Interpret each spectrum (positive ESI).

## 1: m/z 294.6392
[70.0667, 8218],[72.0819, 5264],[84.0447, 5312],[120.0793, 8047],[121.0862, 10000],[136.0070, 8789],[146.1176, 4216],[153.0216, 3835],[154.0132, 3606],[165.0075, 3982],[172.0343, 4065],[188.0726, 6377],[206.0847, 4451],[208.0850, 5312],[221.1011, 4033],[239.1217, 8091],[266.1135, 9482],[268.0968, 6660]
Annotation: Small ions: 84.0447 C4H6NO+, 72.0819 C4H10N+. Possible markers: 84.0447 (glutamate or glutamine fragment). RT = 864 s

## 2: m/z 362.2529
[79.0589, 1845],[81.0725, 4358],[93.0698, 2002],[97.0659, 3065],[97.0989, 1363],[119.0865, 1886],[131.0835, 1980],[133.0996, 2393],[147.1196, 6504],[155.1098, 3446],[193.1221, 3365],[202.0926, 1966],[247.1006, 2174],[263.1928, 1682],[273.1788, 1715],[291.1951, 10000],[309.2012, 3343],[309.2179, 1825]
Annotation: C18H36NO6+; most likely C18H32O6 as [M+NH4]+. No structure assigned. RT = 865 s

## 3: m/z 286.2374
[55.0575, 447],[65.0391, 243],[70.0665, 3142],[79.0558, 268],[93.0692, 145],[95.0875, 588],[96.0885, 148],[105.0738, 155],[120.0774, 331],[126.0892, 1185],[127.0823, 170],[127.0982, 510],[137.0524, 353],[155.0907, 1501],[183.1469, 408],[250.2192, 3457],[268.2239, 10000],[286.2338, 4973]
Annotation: Composition C16H32NO3+; not identified further. A better scan would help confirm this. RT = 866 s

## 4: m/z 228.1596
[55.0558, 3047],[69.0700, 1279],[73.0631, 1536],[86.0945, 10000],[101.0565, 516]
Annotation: Composition C12H22NO3+; not identified further. Some main peaks are unassigned, so the spectrum may be mixed. RT = 867 s

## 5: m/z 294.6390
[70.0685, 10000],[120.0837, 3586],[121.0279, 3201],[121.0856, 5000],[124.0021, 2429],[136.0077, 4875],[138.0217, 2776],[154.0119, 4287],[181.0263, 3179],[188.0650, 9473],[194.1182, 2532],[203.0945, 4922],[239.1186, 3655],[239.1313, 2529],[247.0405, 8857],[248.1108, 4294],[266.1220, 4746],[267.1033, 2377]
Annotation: No annotation. RT = 867 s

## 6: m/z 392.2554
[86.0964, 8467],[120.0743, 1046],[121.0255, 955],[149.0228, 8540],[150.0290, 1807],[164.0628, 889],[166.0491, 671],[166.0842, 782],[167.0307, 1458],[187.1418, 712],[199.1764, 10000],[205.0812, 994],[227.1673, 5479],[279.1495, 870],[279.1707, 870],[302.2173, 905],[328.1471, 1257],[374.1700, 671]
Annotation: C21H34N3O4+; most likely C21H33N3O4 as [M+H]+. No structure assigned. A better scan would help confirm this. RT = 867 s.
Candidates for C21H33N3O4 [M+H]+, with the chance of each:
  Leu-Leu-Phe, CC(C)CC(N)C(=O)NC(CC(C)C)C(=O)NC(Cc1ccccc1)C(=O)O 0.15
  Ile-Leu-Phe, CCC(C)C(N)C(=O)NC(CC(C)C)C(=O)NC(Cc1ccccc1)C(=O)O 0.04
  Leu-Ile-Phe, CCC(C)C(NC(=O)C(N)CC(C)C)C(=O)NC(Cc1ccccc1)C(=O)O 0.03
  Ile-Ile-Phe, CCC(C)C(N)C(=O)NC(C(=O)NC(Cc1ccccc1)C(=O)O)C(C)CC 0.03
  something else 0.75
Peak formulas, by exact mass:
  m/z 279.1707 C15H23N2O3+
  m/z 279.1495 C18H19N2O+
  m/z 227.1673 C16H21N+•
  m/z 166.0491 C8H8NO3+
  m/z 149.0228 C8H5O3+
  m/z 121.0255 C2H5N2O4+
  m/z 86.0964 C5H12N+

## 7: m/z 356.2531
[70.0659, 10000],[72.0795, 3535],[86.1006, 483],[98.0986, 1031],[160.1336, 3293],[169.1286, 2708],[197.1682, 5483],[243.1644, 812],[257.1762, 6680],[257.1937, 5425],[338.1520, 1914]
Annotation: Tentative composition C18H34N3O4+. RT = 870 s

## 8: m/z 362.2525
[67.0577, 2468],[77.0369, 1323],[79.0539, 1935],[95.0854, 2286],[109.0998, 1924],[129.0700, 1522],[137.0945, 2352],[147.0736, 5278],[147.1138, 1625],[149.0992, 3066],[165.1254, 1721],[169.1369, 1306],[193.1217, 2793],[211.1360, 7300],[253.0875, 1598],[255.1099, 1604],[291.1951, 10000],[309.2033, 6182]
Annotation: Tentative composition C18H36NO6+. RT = 870 s

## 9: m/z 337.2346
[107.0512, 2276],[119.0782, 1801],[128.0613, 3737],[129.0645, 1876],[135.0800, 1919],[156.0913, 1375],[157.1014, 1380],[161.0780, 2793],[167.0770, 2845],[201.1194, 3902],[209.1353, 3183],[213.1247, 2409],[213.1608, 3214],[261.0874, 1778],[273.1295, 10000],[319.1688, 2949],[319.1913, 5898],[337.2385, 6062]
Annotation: Tentative composition C20H33O4+. A better scan would help confirm this. Some main peaks are unassigned, so the spectrum may be mixed. RT = 872 s

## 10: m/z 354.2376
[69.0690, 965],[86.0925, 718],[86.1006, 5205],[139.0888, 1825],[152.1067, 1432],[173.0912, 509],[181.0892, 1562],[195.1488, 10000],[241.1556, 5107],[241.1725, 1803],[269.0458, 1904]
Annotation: Tentative composition C18H32N3O4+. RT = 872 s.
Peak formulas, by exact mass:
  m/z 241.1556 C12H21N2O3+
  m/z 195.1488 C11H19N2O+
  m/z 181.0892 C13H11N+•
  m/z 173.0912 C7H13N2O3+
  m/z 152.1067 C9H14NO+
  m/z 69.0690 C5H9+

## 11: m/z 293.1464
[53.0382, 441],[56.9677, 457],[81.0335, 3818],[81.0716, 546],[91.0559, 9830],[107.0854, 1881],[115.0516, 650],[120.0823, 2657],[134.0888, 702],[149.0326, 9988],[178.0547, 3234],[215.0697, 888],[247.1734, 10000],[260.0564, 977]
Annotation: Composition C13H22N2NaO4+; not identified further. This ion alone may not settle the call. RT = 876 s

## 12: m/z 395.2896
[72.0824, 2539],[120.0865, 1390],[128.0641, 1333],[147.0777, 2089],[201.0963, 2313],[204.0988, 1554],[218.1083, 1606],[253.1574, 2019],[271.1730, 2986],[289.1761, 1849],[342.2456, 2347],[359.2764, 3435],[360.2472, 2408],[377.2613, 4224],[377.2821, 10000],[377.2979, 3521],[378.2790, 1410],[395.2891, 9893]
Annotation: Tentative composition C22H39N2O4+. RT = 876 s

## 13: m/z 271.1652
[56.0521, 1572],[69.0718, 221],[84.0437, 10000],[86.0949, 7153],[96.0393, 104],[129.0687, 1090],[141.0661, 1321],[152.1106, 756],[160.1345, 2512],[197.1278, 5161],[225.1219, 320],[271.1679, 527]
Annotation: C13H23N2O4+; most likely C13H22N2O4 as [M+H]+. No structure assigned. Likely class: Carboxylic acids and derivatives. RT = 876 s.
Candidates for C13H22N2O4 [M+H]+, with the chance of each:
  CCOC(=O)C(NC(=O)C1CCC(=O)N1)C(C)CC (in silico) 0.21
  something else 0.79
Peak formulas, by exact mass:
  m/z 271.1679 C13H23N2O4+ (precursor)
  m/z 197.1278 C10H17N2O2+ (loss of C3H6O2)
  m/z 160.1345 C8H18NO2+
  m/z 141.0661 C6H9N2O2+
  m/z 84.0437 C4H6NO+

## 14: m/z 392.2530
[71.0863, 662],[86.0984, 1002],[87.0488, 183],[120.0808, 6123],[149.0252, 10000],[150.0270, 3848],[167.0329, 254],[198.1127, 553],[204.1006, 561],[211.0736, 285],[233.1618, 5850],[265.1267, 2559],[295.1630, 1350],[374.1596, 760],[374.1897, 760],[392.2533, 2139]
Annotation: C21H34N3O4+; most likely C21H33N3O4 as [M+H]+. No structure assigned. Likely class: Polypeptides. A better scan would help confirm this. RT = 879 s.
Candidates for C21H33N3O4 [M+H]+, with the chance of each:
  Phe-Leu-Ile, CCC(C)C(NC(=O)C(CC(C)C)NC(=O)C(N)Cc1ccccc1)C(=O)O 0.04
  Phe-Ile-Leu, CCC(C)C(NC(=O)C(N)Cc1ccccc1)C(=O)NC(CC(C)C)C(=O)O 0.04
  Ile-Phe-Ile, CCC(C)C(N)C(=O)NC(Cc1ccccc1)C(=O)NC(C(=O)O)C(C)CC 0.03
  Leu-Phe-Leu, CC(C)CC(N)C(=O)NC(Cc1ccccc1)C(=O)NC(CC(C)C)C(=O)O 0.03
  something else 0.86
Peak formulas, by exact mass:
  m/z 392.2533 C21H34N3O4+ (precursor)
  m/z 198.1127 C10H16NO3+
  m/z 120.0808 C8H10N+
  m/z 71.0863 C5H11+

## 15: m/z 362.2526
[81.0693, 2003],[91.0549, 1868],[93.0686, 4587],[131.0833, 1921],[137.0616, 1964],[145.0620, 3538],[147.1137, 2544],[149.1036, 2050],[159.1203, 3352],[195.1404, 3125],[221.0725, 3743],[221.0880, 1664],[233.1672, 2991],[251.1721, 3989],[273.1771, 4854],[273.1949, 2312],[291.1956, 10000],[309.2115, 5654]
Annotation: Tentative composition C18H36NO6+. The call may need more than this one scan. Some main peaks are unassigned, so the spectrum may be mixed. RT = 880 s

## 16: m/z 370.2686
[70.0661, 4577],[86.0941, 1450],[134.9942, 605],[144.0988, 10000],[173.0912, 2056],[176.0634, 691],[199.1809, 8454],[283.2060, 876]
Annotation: C19H36N3O4+; most likely C19H35N3O4 as [M+H]+. No structure assigned. RT = 883 s

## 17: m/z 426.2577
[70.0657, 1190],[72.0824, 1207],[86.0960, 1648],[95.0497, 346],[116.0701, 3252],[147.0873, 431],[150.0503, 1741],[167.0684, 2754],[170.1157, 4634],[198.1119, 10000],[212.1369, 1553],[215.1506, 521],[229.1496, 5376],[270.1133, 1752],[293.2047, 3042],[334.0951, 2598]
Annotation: Tentative composition C21H36N3O6+. A better scan would help confirm this. RT = 885 s.
Peak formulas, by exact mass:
  m/z 198.1119 C10H16NO3+
  m/z 167.0684 C7H9N3O2+•
  m/z 150.0503 C3H8N3O4+
  m/z 116.0701 C5H10NO2+
  m/z 86.0960 C5H12N+
  m/z 70.0657 C4H8N+

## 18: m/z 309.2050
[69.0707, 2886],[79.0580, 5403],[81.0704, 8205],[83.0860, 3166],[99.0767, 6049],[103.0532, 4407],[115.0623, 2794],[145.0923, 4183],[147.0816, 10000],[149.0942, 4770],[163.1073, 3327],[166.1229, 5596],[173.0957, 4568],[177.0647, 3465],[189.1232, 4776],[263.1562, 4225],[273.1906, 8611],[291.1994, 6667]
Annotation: Tentative composition C18H29O4+. Some main peaks are unassigned, so the spectrum may be mixed. RT = 886 s

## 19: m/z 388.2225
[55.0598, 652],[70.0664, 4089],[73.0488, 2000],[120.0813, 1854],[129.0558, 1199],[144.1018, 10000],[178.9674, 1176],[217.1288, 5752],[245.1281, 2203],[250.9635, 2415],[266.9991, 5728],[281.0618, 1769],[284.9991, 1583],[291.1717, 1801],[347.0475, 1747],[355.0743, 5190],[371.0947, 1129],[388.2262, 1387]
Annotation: C21H30N3O4+; most likely C21H29N3O4 as [M+H]+. No structure assigned. RT = 886 s

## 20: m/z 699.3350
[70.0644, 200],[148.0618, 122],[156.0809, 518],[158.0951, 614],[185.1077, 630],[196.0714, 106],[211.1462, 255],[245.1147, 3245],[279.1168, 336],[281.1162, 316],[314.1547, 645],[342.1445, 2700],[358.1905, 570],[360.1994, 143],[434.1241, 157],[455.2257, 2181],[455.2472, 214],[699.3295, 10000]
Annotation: Small ions: 156.0809 C11H10N+, 70.0644 C4H8N+. RT = 886 s

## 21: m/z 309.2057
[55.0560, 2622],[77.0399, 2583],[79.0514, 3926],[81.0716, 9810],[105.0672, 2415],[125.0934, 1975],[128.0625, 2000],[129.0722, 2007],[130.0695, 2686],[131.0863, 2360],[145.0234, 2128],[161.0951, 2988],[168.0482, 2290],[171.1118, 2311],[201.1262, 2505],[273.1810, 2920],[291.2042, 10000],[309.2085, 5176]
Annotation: Tentative composition C18H29O4+. Some main peaks are unassigned, so the spectrum may be mixed. RT = 888 s

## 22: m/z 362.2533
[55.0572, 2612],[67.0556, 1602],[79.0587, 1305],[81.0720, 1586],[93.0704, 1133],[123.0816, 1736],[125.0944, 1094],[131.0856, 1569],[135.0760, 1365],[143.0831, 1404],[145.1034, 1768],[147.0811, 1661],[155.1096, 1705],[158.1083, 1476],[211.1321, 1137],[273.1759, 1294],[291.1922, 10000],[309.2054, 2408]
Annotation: Small ions: 131.0856 C10H11+, 123.0816 C8H11O+, 93.0704 C7H9+. RT = 889 s

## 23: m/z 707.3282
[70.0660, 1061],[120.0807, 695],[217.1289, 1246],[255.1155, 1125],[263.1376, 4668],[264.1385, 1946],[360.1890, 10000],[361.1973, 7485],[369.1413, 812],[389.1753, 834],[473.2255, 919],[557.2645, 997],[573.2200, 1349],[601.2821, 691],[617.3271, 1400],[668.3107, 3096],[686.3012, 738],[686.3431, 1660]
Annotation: Small ions: 120.0807 C8H10N+, 70.0660 C4H8N+. RT = 892 s

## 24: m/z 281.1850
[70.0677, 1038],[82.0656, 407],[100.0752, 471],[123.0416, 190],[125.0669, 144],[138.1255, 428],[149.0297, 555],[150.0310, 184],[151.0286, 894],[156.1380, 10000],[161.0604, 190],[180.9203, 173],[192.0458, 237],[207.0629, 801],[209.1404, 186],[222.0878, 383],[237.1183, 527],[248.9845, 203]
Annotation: Tentative composition C15H25N2O3+. RT = 892 s.
Peak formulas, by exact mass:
  m/z 156.1380 C9H18NO+
  m/z 100.0752 C5H10NO+
  m/z 82.0656 C5H8N+

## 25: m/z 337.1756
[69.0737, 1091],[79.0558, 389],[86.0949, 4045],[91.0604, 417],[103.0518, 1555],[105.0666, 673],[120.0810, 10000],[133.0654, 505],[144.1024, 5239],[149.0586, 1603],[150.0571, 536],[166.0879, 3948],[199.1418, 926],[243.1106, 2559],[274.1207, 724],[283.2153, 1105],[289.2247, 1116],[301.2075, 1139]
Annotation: C17H25N2O5+; most likely C17H24N2O5 as [M+H]+. No structure assigned. A better scan would help confirm this. RT = 894 s.
Peak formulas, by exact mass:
  m/z 243.1106 C11H17NO5+•
  m/z 144.1024 C7H14NO2+
  m/z 133.0654 C9H9O+
  m/z 120.0810 C8H10N+
  m/z 105.0666 C3H9N2O2+

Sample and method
Source given for the study: vinegar
MS platform: Agilent 5977B,  TripleTOF5600
Material: commercial vinegar
Title: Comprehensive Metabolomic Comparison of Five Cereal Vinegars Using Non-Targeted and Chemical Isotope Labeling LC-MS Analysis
